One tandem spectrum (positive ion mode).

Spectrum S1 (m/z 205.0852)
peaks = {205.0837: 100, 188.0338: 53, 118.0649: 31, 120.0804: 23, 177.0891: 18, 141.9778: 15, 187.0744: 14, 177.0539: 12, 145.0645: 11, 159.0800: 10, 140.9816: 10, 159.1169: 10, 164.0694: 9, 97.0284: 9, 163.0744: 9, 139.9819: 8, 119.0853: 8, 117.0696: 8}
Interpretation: Precursor loses H2O to 187.0744, C2H4 to 177.0539, CH2O2 to 159.0800, C2H4O2 to 145.0645. Low-mass fragments fit 119.0853 C9H11+, 117.0696 C9H9+, 97.0284 C5H5O2+. tR 1.2 min.

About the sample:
Organism: Alternaria
Instrument: Q Exactive
Time: 3 weeks
Extract: ethyl acetate
Method: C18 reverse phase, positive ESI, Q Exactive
Material: fungal culture extract
Dataset: Chemical and Genetic Fungal Diversity
MassIVE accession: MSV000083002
